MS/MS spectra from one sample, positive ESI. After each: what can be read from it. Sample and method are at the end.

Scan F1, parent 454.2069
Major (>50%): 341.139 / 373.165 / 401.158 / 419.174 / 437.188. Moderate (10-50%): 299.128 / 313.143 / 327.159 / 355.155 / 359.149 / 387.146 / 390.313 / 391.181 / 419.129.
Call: Ion formula C22H32NO9+; adduct and structure open. Likely class: Prenol lipids. Eluted at 346 s.
Peak assignments: 401.158: C22H25O7+ | 387.146: C21H23O7+ | 373.165: C21H25O6+ | 359.149: C20H23O6+ | 355.155: C21H23O5+ | 341.139: C20H21O5+ | 327.159: C20H23O4+ | 313.143: C19H21O4+

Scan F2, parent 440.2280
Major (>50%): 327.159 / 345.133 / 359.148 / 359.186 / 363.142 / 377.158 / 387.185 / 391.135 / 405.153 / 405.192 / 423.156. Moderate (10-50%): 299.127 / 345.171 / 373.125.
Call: Ion formula C22H34NO8+; adduct and structure open. Eluted at 393 s.
Peak assignments: 405.192: C22H29O7+ | 377.158: C20H25O7+ | 359.186: C21H27O5+ | 359.148: C20H23O6+ | 345.171: C20H25O5+ | 345.133: C19H21O6+ | 327.159: C20H23O4+

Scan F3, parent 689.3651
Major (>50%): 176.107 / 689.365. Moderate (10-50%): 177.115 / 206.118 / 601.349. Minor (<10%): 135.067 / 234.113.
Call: Formula candidates: C36H53N2O11+ (100% of fragment height). Eluted at 383 s.

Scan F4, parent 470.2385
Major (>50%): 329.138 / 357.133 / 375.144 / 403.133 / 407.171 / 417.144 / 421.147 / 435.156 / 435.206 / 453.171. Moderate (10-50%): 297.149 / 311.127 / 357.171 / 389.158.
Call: Ion formula C23H36NO9+; adduct and structure open. Eluted at 374 s.

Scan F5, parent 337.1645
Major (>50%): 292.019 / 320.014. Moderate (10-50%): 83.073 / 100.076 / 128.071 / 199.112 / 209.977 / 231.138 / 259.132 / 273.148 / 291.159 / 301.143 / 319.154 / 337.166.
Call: Ion C18H25O6+, likely [M+H]+ of C18H24O6; structure open. Much of the strong signal is not assigned to this ion. Eluted at 380 s.

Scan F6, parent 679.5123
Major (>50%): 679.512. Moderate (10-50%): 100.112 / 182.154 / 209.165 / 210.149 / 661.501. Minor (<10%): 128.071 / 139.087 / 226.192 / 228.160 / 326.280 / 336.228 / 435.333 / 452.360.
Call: [M+H]+ of C36H66N6O6; a weak lead is O=C1CCCCC(=O)NCCCCCCNC(=O)CCCCC(=O)NCCCCCCNC(=O)CCCCC(=O)NCCCCCCN1 or something close to it. Likely class: Lactams. Eluted at 325 s.
Possible structures for C36H66N6O6 [M+H]+ (probability): O=C1CCCCC(=O)NCCCCCCNC(=O)CCCCC(=O)NCCCCCCNC(=O)CCCCC(=O)NCCCCCCN1 0.35 | none of these 0.65
Peak assignments: 679.512: precursor | 661.501: C36H65N6O5+ | 452.360: C24H46N5O3+ | 435.333: C24H43N4O3+ | 336.228: C18H30N3O3+ | 326.280: C18H36N3O2+ | 228.160: C12H22NO3+ | 226.192: C12H24N3O+ | 210.149: C12H20NO2+ | 209.165: C12H21N2O+ | 182.154: C11H20NO+ | 139.087: C7H11N2O+ | 128.071: C6H10NO2+ | 100.112: C6H14N+

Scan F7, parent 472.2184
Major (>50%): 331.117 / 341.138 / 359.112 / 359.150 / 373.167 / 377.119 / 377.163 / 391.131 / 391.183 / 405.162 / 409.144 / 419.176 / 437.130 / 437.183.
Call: Ion formula C22H34NO10+; adduct and structure open. Eluted at 324 s.

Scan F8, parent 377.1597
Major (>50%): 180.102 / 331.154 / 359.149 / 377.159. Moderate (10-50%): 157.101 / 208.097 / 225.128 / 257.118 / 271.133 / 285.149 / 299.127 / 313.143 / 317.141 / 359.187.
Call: Ion C20H25O7+, likely [M+H]+ of C20H24O7; structure open. Eluted at 386 s.
Possible structures for C20H24O7 [M+H]+ (probability): Shinjudilactone, CC1=CC(=O)C(O)C2(C)C1CC1OC(=O)CC3C(C)C4(O)C(=O)OCC13C42 0.08 | CC1C(=O)OC2CC34C5CC(C(C)(C)C)C36CC(=O)OC6OC4(C(=O)O5)C21 0.03 | none of these 0.89
Peak assignments: 377.159: precursor | 359.149: C20H23O6+ | 331.154: C19H23O5+ | 313.143: C19H21O4+ | 299.127: C18H19O4+ | 285.149: C18H21O3+ | 271.133: C17H19O3+ | 257.118: C16H17O3+ | 225.128: C16H17O+ | 157.101: C12H13+

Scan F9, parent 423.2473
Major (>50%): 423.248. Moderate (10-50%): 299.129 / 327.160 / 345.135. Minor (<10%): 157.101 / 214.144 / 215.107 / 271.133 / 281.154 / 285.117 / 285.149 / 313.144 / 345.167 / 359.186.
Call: Ion C20H36N2NaO6+, likely [M+Na]+ of C20H36N2O6; structure open. Likely class: Fatty Acyls. Another ion of the same compound would help confirm this. Eluted at 392 s.
Peak assignments: 423.248: precursor | 285.149: C18H21O3+ | 281.154: C19H21O2+ | 271.133: C17H19O3+ | 215.107: C14H15O2+ | 214.144: C11H20NO3+ | 157.101: C12H13+

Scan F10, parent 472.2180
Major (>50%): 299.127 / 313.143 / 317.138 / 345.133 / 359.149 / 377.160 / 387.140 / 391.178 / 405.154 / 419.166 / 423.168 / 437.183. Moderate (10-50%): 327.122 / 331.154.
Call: Ion C22H34NO10+, likely [M+NH4]+ of C22H30O10; structure open. Eluted at 388 s.
Peak assignments: 405.154: C21H25O8+ | 377.160: C20H25O7+ | 359.149: C20H23O6+ | 345.133: C19H21O6+ | 331.154: C19H23O5+ | 327.122: C19H19O5+ | 313.143: C19H21O4+

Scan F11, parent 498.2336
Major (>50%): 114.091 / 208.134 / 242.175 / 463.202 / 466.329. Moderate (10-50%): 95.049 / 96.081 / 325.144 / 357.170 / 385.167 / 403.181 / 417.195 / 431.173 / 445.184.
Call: Ion formula C24H36NO10+; adduct and structure open. Eluted at 392 s.
Peak assignments: 445.184: C24H29O8+ | 357.170: C21H25O5+ | 242.175: C13H24NO3+ | 208.134: C12H18NO2+ | 95.049: C6H7O+

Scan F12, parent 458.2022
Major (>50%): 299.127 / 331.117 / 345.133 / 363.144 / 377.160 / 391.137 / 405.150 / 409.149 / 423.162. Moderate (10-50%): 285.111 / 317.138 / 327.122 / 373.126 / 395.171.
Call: Ion C21H32NO10+, likely [M+NH4]+ of C21H28O10; structure open. Eluted at 369 s.
Peak assignments: 409.149: C20H25O9+ | 395.171: C20H27O8+ | 391.137: C20H23O8+ | 377.160: C20H25O7+ | 363.144: C19H23O7+ | 345.133: C19H21O6+ | 331.117: C18H19O6+ | 327.122: C19H19O5+ | 317.138: C18H21O5+ | 299.127: C18H19O4+

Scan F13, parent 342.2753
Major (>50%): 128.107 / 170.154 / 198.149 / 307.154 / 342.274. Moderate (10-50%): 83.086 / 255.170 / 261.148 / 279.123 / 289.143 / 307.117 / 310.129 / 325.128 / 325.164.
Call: Ion formula C18H36N3O3+; adduct and structure open. This scan alone may not settle the call. Much of the strong signal is not assigned to this ion. Eluted at 359 s.

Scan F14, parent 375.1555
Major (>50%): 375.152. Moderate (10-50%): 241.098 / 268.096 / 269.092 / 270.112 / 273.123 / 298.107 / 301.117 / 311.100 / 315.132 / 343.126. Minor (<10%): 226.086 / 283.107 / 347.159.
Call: Unassigned. Eluted at 375 s.

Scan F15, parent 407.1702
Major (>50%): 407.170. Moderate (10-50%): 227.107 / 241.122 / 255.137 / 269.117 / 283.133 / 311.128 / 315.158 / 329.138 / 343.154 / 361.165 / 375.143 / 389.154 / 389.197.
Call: Ion C21H27O8+, likely [M+H]+ of C21H26O8; structure open. Eluted at 381 s.
Peak assignments: 407.170: precursor | 375.143: C20H23O7+ | 361.165: C20H25O6+ | 343.154: C20H23O5+ | 329.138: C19H21O5+ | 315.158: C19H23O4+ | 311.128: C19H19O4+ | 283.133: C18H19O3+ | 269.117: C17H17O3+ | 255.137: C17H19O2+ | 241.122: C16H17O2+ | 227.107: C15H15O2+

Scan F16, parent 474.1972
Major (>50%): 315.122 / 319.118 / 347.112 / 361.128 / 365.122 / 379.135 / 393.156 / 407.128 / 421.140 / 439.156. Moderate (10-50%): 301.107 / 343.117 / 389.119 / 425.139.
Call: Ion formula probably C21H32NO11+. Eluted at 340 s.
Peak assignments: 393.156: C20H25O8+ | 365.122: C18H21O8+ | 361.128: C19H21O7+ | 347.112: C18H19O7+ | 343.117: C19H19O6+ | 315.122: C18H19O5+

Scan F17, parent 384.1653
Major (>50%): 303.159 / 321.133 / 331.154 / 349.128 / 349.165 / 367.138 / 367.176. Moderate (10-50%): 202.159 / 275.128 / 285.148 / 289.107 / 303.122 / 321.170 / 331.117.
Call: Ion formula C18H26NO8+; adduct and structure open. Eluted at 337 s.
Peak assignments: 367.138: C18H23O8+ | 349.128: C18H21O7+ | 331.117: C18H19O6+ | 321.133: C17H21O6+ | 303.122: C17H19O5+ | 289.107: C16H17O5+ | 275.128: C16H19O4+ | 202.159: C14H20N+

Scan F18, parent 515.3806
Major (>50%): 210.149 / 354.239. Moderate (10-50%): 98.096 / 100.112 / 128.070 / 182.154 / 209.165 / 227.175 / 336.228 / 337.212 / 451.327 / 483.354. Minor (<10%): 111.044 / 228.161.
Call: Neutral losses: CH4O to 483.354. Small ions: 111.044 C6H7O2+, 100.112 C6H14N+, 98.096 C6H12N+. Formula candidates: C26H51N4O6+ (86% of fragment height). Eluted at 325 s.

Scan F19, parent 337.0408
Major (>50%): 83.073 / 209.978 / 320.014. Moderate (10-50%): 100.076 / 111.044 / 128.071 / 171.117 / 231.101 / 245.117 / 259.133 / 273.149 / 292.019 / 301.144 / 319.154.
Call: Neutral losses: NH3 to 320.014, CH3NO to 292.019. Small ions: 128.071 C6H10NO2+, 111.044 C6H7O2+, 100.076 C5H10NO+. Formula candidates: C15H14ClN2O3S+ (53% of fragment height); C13H13N4O3S2+ (51% of fragment height). Eluted at 339 s.

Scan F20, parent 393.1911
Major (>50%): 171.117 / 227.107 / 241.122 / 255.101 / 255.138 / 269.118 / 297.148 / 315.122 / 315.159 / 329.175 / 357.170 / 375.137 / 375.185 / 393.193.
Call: Ion C21H29O7+, likely [M+H]+ of C21H28O7; structure open. Eluted at 382 s.
Peak assignments: 393.193: precursor | 357.170: C21H25O5+ | 329.175: C20H25O4+ | 315.159: C19H23O4+ | 315.122: C18H19O5+ | 297.148: C19H21O3+ | 255.138: C17H19O2+ | 241.122: C16H17O2+ | 227.107: C15H15O2+ | 171.117: C13H15+

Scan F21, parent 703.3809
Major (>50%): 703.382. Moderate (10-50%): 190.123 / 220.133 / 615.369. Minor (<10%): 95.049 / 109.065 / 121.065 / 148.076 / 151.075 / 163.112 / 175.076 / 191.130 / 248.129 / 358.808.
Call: Small ions: 121.065 C8H9O+, 109.065 C7H9O+, 95.049 C6H7O+. Eluted at 395 s.

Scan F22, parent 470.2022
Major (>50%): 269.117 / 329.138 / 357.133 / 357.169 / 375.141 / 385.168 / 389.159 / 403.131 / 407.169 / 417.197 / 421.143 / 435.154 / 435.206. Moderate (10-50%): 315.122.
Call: Ion C22H32NO10+, likely [M+NH4]+ of C22H28O10; structure open. Eluted at 389 s.
Peak assignments: 407.169: C21H27O8+ | 389.159: C21H25O7+ | 357.169: C21H25O5+ | 357.133: C20H21O6+ | 329.138: C19H21O5+

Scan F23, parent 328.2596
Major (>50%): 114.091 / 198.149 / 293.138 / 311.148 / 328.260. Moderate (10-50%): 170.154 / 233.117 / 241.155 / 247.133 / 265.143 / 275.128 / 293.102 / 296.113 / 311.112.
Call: Ion C17H34N3O3+, likely [M+H]+ of C17H33N3O3; structure open. Much of the strong signal is not assigned to this ion. Eluted at 321 s.

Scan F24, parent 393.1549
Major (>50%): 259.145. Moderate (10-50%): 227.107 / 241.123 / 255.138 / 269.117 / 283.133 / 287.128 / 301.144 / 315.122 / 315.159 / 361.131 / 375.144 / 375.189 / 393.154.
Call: Ion C20H25O8+, likely [M+H]+ of C20H24O8; structure open. Eluted at 362 s.
Peak assignments: 393.154: precursor | 375.144: C20H23O7+ | 315.159: C19H23O4+ | 315.122: C18H19O5+ | 301.144: C18H21O4+ | 287.128: C17H19O4+ | 283.133: C18H19O3+ | 269.117: C17H17O3+ | 255.138: C17H19O2+ | 241.123: C16H17O2+ | 227.107: C15H15O2+

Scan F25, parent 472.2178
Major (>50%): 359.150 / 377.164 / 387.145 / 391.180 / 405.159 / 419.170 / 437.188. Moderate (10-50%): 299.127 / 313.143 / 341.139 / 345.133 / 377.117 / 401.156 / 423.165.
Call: Ion C22H34NO10+, likely [M+NH4]+ of C22H30O10; structure open. Eluted at 349 s.

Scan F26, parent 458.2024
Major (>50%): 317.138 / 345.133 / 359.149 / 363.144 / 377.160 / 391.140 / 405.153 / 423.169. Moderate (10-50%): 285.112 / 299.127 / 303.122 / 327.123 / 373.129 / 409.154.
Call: Ion formula C21H32NO10+; adduct and structure open. Eluted at 326 s.
Peak assignments: 405.153: C21H25O8+ | 391.140: C20H23O8+ | 377.160: C20H25O7+ | 373.129: C20H21O7+ | 363.144: C19H23O7+ | 359.149: C20H23O6+ | 345.133: C19H21O6+ | 327.123: C19H19O5+ | 317.138: C18H21O5+ | 299.127: C18H19O4+

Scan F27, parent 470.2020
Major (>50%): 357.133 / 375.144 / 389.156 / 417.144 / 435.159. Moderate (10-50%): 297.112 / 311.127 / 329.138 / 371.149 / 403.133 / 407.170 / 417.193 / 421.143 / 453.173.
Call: Ion C22H32NO10+, likely [M+NH4]+ of C22H28O10; structure open. Eluted at 369 s.
Peak assignments: 407.170: C21H27O8+ | 375.144: C20H23O7+ | 371.149: C21H23O6+ | 357.133: C20H21O6+ | 329.138: C19H21O5+ | 311.127: C19H19O4+

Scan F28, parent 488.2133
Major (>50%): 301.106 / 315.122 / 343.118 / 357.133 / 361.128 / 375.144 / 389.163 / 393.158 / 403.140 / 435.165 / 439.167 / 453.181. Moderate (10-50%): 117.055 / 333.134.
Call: Ion formula probably C22H34NO11+. Another ion of the same compound would help confirm this. Eluted at 331 s.
Peak assignments: 435.165: C22H27O9+ | 403.140: C21H23O8+ | 375.144: C20H23O7+ | 361.128: C19H21O7+ | 357.133: C20H21O6+ | 343.118: C19H19O6+ | 117.055: C5H9O3+

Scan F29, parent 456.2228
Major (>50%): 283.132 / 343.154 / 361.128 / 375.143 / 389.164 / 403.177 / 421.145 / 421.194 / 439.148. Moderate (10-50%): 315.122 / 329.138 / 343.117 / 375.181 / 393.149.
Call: Ion C22H34NO9+, likely [M+NH4]+ of C22H30O9; structure open. Much of the strong signal is not assigned to this ion. Eluted at 368 s.

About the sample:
Source given for the study: environmental samples
Acquired on: Q Exactive
Extract: solid phase extraction (PPL), methanol
Method: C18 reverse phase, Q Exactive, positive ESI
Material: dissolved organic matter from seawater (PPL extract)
Dataset: Lab ETNP 2017 and 2018
Keywords: DOM, marine metabolomes
Accession: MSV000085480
